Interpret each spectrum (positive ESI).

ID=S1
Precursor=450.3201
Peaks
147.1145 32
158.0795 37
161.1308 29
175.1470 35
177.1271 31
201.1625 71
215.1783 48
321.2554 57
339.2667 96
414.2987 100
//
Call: Likely Glycoursodeoxycholic acid, CC(CCC(=O)NCC(=O)O)C1CCC2C3C(O)CC4CC(O)CCC4(C)C3CCC12C (C26H43NO5, [M+H]+). Confidence 0.84. Eluted at 5.3 min.
Ranked candidates for C26H43NO5 [M+H]+: Glycoursodeoxycholic acid, CC(CCC(=O)NCC(=O)O)C1CCC2C3C(O)CC4CC(O)CCC4(C)C3CCC12C 84% | glycodeoxycholic acid, CC(CCC(=O)NCC(=O)O)C1CCC2C3CCC4CC(O)CCC4(C)C3CC(O)C12C 3% | not listed 13%
Assigned peaks: 414.2987 C26H40NO3+ | 339.2667 C24H35O+ | 321.2554 C24H33+ | 215.1783 C16H23+ | 201.1625 C15H21+ | 177.1271 C12H17O+ | 175.1470 C13H19+ | 161.1308 C12H17+ | 158.0795 C7H12NO3+ from *C(C)CCC(=O)NCC(=O)O | 147.1145 C11H15+

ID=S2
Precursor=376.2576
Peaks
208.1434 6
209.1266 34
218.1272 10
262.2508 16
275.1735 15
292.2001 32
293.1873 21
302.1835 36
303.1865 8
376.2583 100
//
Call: Tentatively CC(C)(C)C(=O)Nc1cc(NC(=O)C(C)(C)C)cc(NC(=O)C(C)(C)C)c1 (C21H33N3O3, [M+H]+). Likely class: Benzene and substituted derivatives. Confidence 0.68. Eluted at 5.4 min.
Ranked candidates for C21H33N3O3 [M+H]+: CC(C)(C)C(=O)Nc1cc(NC(=O)C(C)(C)C)cc(NC(=O)C(C)(C)C)c1 68% | not listed 32%
Assigned peaks: 376.2583 precursor | 302.1835 C17H24N3O2+ | 292.2001 C16H26N3O2+ | 275.1735 C16H23N2O2+ | 262.2508 C18H32N+ | 218.1272 C12H16N3O+ | 209.1266 C11H17N2O2+ | 208.1434 C11H18N3O+

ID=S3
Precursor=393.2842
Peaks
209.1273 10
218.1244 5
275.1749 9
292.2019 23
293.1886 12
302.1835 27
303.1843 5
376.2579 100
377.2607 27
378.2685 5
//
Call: Tentatively CC(C)(C)C(=O)Nc1cc(NC(=O)C(C)(C)C)cc(NC(=O)C(C)(C)C)c1 (C21H33N3O3, [M+NH4]+). Confidence 0.67. Eluted at 5.5 min.
Ranked candidates for C21H33N3O3 [M+NH4]+: CC(C)(C)C(=O)Nc1cc(NC(=O)C(C)(C)C)cc(NC(=O)C(C)(C)C)c1 67% | N-[3,5-bis(2-methylbutanoylamino)phenyl]-2-methylbutanamide, CCC(C)C(=O)Nc1cc(NC(=O)C(C)CC)cc(NC(=O)C(C)CC)c1 5% | not listed 28%
Assigned peaks: 376.2579 C21H34N3O3+ | 302.1835 C19H26O3+• | 293.1886 C19H23N3+• | 275.1749 C16H23N2O2+ | 209.1273 C11H17N2O2+

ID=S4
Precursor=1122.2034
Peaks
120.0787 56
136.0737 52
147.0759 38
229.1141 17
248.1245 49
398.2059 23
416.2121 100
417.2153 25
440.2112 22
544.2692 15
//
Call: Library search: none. No formula scored well. Eluted at 5.6 min.

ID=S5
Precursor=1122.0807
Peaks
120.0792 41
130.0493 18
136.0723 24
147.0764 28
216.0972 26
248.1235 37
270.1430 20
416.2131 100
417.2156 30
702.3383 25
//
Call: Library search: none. No formula scored well. By mass alone: 130.0493 C5H8NO3+. Eluted at 5.6 min.

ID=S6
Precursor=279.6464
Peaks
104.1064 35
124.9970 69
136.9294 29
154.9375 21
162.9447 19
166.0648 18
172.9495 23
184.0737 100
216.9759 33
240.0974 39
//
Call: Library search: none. No formula scored well. Eluted at 6.3 min.

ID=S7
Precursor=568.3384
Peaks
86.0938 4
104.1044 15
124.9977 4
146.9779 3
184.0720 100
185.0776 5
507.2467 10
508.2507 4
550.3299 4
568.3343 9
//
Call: Likely the lipid LPC 22:6 (C30H50NO7P, [M+H]+). Confidence 0.83. Eluted at 6.3 min.
Assigned peaks: 568.3343 precursor | 184.0720 C5H15NO4P+

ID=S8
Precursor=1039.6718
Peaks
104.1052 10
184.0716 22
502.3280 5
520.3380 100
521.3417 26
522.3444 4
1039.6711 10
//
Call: Ion formula probably C52H101N2O14P2+. Some main peaks are unassigned, so the spectrum may be mixed. Eluted at 6.4 min.

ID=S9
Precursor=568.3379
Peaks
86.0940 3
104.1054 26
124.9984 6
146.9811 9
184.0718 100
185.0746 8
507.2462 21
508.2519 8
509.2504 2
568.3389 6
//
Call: Likely the lipid LPC 22:6 (C30H50NO7P, [M+H]+). Confidence 0.81. Eluted at 6.4 min.
Assigned peaks: 568.3389 precursor | 184.0718 C5H15NO4P+ | 124.9984 C2H6O4P+ | 104.1054 C5H14NO+

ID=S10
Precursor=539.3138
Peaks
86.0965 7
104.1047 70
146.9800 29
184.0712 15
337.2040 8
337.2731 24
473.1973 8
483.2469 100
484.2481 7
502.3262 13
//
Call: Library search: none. No formula scored well. Losses from the precursor: C4H8 to 483.2469. By mass alone: 86.0965 C5H12N+. Eluted at 6.4 min.

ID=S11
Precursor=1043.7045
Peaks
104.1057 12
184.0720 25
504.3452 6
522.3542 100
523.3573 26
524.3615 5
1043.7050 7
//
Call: The ion is C52H105N2O14P2+. Some main peaks are unassigned, so the spectrum may be mixed. Eluted at 6.8 min.

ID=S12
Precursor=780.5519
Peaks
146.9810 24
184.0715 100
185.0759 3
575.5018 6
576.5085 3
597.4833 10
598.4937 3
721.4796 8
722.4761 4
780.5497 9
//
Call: Ion formula probably C42H80NNaO8P+. Confidence 0.62. Eluted at 7.2 min.
Assigned peaks: 780.5497 precursor | 146.9810 C2H5NaO4P+

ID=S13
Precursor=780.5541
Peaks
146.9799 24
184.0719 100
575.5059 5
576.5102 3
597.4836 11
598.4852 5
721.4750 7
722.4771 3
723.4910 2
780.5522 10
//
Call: Ion formula probably C42H80NNaO8P+. Confidence 0.62. Eluted at 7.2 min.
Assigned peaks: 780.5522 precursor | 721.4750 C39H71NaO8P+ | 146.9799 C2H5NaO4P+

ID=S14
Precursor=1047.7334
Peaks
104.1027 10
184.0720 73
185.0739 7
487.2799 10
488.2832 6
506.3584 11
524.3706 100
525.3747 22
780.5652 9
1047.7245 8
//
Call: Ion formula probably C52H109N2O14P2+. Some main peaks are unassigned, so the spectrum may be mixed. Eluted at 7.3 min.

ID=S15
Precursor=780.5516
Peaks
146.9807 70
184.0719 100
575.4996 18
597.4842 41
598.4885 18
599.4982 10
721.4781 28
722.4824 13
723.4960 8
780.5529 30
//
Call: Ion formula probably C42H80NNaO8P+. Likely class: Glycerophospholipids. Confidence 0.62. Eluted at 7.5 min.
Assigned peaks: 780.5529 precursor | 146.9807 C2H5NaO4P+

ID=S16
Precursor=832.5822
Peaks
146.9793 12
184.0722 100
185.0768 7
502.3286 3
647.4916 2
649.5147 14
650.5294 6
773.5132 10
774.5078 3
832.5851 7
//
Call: Ion formula probably C46H84NNaO8P+. Likely class: Glycerophospholipids. Confidence 0.61. Eluted at 7.6 min.

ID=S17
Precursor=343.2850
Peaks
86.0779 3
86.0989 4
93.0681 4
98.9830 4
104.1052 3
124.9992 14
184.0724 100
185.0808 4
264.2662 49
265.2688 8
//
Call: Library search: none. Formula candidates: C21H35N4+ (57% of fragment height). Eluted at 8.0 min.

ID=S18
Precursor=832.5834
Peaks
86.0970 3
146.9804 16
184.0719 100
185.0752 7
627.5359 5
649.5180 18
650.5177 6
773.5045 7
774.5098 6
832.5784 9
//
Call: Ion formula probably C46H84NNaO8P+. Likely class: Glycerophospholipids. Confidence 0.61. Eluted at 8.2 min.
Assigned peaks: 832.5784 precursor | 773.5045 C43H75NaO8P+ | 649.5180 C43H69O4+ | 627.5359 C36H77NaO4P+ | 146.9804 C2H5NaO4P+

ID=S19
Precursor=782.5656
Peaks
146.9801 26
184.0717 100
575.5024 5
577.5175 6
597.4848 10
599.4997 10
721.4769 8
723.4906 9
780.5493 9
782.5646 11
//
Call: Ion formula probably C44H81NO8P+. Likely class: Glycerophospholipids. Confidence 0.70. Eluted at 8.4 min.
Assigned peaks: 782.5646 precursor | 723.4906 C41H72O8P+ | 599.4997 C39H67O4+ | 575.5024 C37H67O4+ | 184.0717 C5H15NO4P+

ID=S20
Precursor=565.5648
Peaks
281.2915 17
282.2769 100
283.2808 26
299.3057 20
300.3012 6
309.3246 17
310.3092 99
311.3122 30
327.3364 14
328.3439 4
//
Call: [M+H]+ of C36H72N2O2; probably N-[2-(hexadecanoylamino)ethyl]octadecanamide, CCCCCCCCCCCCCCCCCC(=O)NCCNC(=O)CCCCCCCCCCCCCCC or a near isomer. Confidence 0.73. Eluted at 9.3 min.
Ranked candidates for C36H72N2O2 [M+H]+: N-[2-(hexadecanoylamino)ethyl]octadecanamide, CCCCCCCCCCCCCCCCCC(=O)NCCNC(=O)CCCCCCCCCCCCCCC 73% | not listed 27%
Assigned peaks: 327.3364 C20H43N2O+ | 310.3092 C20H40NO+ | 309.3246 C20H41N2+ | 282.2769 C18H36NO+ | 281.2915 C18H37N2+

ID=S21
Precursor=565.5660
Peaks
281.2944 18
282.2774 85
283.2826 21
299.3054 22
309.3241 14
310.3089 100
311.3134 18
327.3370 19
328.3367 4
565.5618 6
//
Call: [M+H]+ of C36H72N2O2; probably N-[2-(hexadecanoylamino)ethyl]octadecanamide, CCCCCCCCCCCCCCCCCC(=O)NCCNC(=O)CCCCCCCCCCCCCCC or a near isomer. Likely class: Fatty Acyls. Confidence 0.73. Eluted at 9.3 min.
Ranked candidates for C36H72N2O2 [M+H]+: N-[2-(hexadecanoylamino)ethyl]octadecanamide, CCCCCCCCCCCCCCCCCC(=O)NCCNC(=O)CCCCCCCCCCCCCCC 73% | not listed 27%
Assigned peaks: 565.5618 precursor | 310.3089 C20H40NO+ | 309.3241 C20H41N2+ | 299.3054 C18H39N2O+ | 282.2774 C18H36NO+ | 281.2944 C18H37N2+

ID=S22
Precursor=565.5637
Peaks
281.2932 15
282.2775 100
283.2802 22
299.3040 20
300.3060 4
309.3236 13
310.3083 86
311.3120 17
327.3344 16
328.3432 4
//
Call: [M+H]+ of C36H72N2O2; probably N-[2-(hexadecanoylamino)ethyl]octadecanamide, CCCCCCCCCCCCCCCCCC(=O)NCCNC(=O)CCCCCCCCCCCCCCC or a near isomer. Likely class: Fatty Acyls. Confidence 0.73. Eluted at 9.3 min.
Ranked candidates for C36H72N2O2 [M+H]+: N-[2-(hexadecanoylamino)ethyl]octadecanamide, CCCCCCCCCCCCCCCCCC(=O)NCCNC(=O)CCCCCCCCCCCCCCC 73% | not listed 27%
Assigned peaks: 327.3344 C20H43N2O+ | 310.3083 C20H40NO+ | 309.3236 C20H41N2+ | 299.3040 C18H39N2O+ | 282.2775 C18H36NO+ | 281.2932 C18H37N2+

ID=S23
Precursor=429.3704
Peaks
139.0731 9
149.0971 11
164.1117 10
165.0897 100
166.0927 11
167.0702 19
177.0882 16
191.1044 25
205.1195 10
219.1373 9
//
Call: The ion is C29H49O2+. A better scan would help confirm this. Confidence 0.96. Eluted at 9.7 min.
Assigned peaks: 219.1373 C14H19O2+ | 205.1195 C13H17O2+ | 191.1044 C12H15O2+ | 165.0897 C10H13O2+ | 139.0731 C8H11O2+

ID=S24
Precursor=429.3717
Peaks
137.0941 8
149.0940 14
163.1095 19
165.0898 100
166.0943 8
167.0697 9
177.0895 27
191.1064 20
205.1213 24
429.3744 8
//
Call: Ion formula probably C29H49O2+. Confidence 0.58. Eluted at 9.8 min.
Ranked candidates: Cc1c(C)c2c(c(C)c1O)C=CC(C)(CCCC(C)CCCC(C)CCCC(C)C)O2 as [M+H]+ 30% | Tocopherylquinone, CC1=C(C)C(=O)C(CCC(C)(O)CCCC(C)CCCC(C)CCCC(C)C)=C(C)C1=O as [M+H-H2O]+ 7% | not listed 63%
Assigned peaks: 429.3744 precursor | 205.1213 C13H17O2+ | 191.1064 C12H15O2+ | 177.0895 C11H13O2+ | 165.0898 C10H13O2+ | 163.1095 C11H15O+ | 149.0940 C10H13O+ | 137.0941 C9H13O+

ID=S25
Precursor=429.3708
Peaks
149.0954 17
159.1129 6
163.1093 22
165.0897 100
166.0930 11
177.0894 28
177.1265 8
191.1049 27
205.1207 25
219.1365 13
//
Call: Likely formula C29H48O2 ([M+H]+, ion C29H49O2+). Likely class: Prenol lipids. Confidence 0.73. Eluted at 9.9 min.
Ranked candidates for C29H48O2 [M+H]+: C=C(C)CCCC(C)CCCC(C)CCCC1(C)CCc2c(C)c(O)c(C)c(C)c2O1 30% | C=C(C)C(CCC(C)CCCC(C)C)CCC1(C)CCc2c(C)c(O)c(C)c(C)c2O1 3% | not listed 67%
Assigned peaks: 219.1365 C14H19O2+ | 205.1207 C13H17O2+ | 191.1049 C12H15O2+ | 177.1265 C12H17O+ | 177.0894 C11H13O2+ | 165.0897 C10H13O2+ | 163.1093 C11H15O+ | 149.0954 C10H13O+

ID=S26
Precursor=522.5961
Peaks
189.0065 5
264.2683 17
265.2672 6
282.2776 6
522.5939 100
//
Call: The ion is C36H76N+. Eluted at 10.5 min.

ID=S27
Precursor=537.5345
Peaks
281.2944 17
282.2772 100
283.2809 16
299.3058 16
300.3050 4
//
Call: [M+H]+ of C34H68N2O2; a weak lead is N-[2-(hexadecanoylamino)ethyl]hexadecanamide, CCCCCCCCCCCCCCCC(=O)NCCNC(=O)CCCCCCCCCCCCCCC or something close to it. Confidence 0.68. Eluted at 11.3 min.
Ranked candidates for C34H68N2O2 [M+H]+: N-[2-(hexadecanoylamino)ethyl]hexadecanamide, CCCCCCCCCCCCCCCC(=O)NCCNC(=O)CCCCCCCCCCCCCCC 68% | not listed 32%
Assigned peaks: 282.2772 C18H36NO+ | 281.2944 C18H37N2+

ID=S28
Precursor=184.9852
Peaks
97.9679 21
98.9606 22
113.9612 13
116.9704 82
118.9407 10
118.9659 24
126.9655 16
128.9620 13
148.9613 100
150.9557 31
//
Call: Likely inorganic or metal-containing ion. Confidence 0.80. Eluted at 12.3 min.

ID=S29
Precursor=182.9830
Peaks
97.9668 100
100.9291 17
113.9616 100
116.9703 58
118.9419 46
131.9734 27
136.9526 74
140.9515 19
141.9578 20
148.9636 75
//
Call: Likely inorganic or metal-containing ion. Confidence 0.80. Eluted at 12.3 min.

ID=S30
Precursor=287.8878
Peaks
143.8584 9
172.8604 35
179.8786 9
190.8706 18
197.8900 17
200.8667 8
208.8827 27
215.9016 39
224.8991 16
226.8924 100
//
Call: Likely inorganic or metal-containing ion. Confidence 0.80. Eluted at 12.4 min.

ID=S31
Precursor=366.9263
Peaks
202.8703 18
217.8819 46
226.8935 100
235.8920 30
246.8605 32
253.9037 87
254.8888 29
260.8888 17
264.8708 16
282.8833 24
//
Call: Likely inorganic or metal-containing ion. Confidence 0.80. Eluted at 12.4 min.

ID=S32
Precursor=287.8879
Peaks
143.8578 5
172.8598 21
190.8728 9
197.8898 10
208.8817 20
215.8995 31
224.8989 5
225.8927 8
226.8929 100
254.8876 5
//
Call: Likely inorganic or metal-containing ion. Confidence 0.80. Eluted at 12.4 min.

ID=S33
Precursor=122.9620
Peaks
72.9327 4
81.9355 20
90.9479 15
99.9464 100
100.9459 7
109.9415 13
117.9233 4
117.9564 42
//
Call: Likely inorganic or metal-containing ion. Confidence 0.80. Eluted at 12.4 min.

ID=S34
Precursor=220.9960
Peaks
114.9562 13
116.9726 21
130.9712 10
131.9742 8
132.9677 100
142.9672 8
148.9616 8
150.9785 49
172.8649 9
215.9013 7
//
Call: Likely inorganic or metal-containing ion. Confidence 0.80. Eluted at 12.5 min.

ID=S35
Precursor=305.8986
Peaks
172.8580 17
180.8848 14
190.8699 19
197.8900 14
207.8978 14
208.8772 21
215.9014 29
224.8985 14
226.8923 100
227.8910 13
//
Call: Likely inorganic or metal-containing ion. Confidence 0.80. Eluted at 12.5 min.

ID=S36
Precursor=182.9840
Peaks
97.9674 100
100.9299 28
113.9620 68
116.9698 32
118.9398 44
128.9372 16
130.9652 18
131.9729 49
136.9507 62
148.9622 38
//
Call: Likely inorganic or metal-containing ion. Confidence 0.80. Eluted at 12.5 min.

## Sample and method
Organism: Homo sapiens
Acquired on: maXis
Study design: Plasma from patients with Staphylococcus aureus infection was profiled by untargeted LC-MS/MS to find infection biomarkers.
Sample: material: plasma
Data set: S aureus infection biomarkers
Tags: GNPS, Metabolomics, plasma, human
MassIVE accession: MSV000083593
